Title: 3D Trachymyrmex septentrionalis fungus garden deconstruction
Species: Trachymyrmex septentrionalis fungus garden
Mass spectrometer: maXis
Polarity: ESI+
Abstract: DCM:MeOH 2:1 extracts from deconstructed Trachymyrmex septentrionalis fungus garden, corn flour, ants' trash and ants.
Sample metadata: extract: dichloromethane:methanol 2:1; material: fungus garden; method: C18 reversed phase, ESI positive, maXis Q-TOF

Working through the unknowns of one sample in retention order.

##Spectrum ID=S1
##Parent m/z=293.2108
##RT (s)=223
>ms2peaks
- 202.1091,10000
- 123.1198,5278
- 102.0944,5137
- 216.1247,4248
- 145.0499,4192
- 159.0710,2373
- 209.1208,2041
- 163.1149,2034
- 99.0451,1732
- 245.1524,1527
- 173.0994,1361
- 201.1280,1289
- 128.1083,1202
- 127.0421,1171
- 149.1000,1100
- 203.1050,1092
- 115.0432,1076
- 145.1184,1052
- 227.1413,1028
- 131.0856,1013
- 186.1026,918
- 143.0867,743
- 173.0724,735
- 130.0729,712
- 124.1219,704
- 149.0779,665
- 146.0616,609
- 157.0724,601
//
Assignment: Best ion formula, uncertain: C18H29O3+. Much of the strong signal is not assigned to this ion.

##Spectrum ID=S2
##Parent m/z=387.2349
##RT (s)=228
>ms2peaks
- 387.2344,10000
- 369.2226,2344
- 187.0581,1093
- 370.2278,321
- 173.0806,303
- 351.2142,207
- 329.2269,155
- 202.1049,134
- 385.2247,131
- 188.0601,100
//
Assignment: Composition C18H36NaO7+; not identified further. This scan alone may not settle the call.

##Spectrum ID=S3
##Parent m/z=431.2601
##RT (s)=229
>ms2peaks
- 431.2612,10000 "C20H40NaO8+ precursor"
- 413.2507,2385 "C20H38NaO7+ (H2O lost)"
- 217.1035,2222
- 218.1075,377
- 414.2580,309
- 231.0859,295
- 429.2430,242
- 216.1226,214
- 159.0675,182
- 146.0833,165
- 373.2601,158 "C20H37O6+ (H3NaO2 lost)"
- 271.1182,157
- 355.2446,132 "C18H36NaO5+ (C2H4O3 lost)"
- 357.1798,125
- 103.0425,121
- 331.2095,110 "C15H32NaO6+ (C5H8O2 lost)"
- 127.0867,108
- 139.1174,107
- 184.0651,107
- 98.9756,106
- 267.9323,106
- 261.1651,104
- 200.0667,103
- 271.0991,103
- 140.1332,101
- 233.0832,99
- 374.2733,99
- 145.0900,96
//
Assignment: C20H40NaO8+; most likely C20H40O8 as [M+Na]+. No structure assigned. This scan alone may not settle the call.
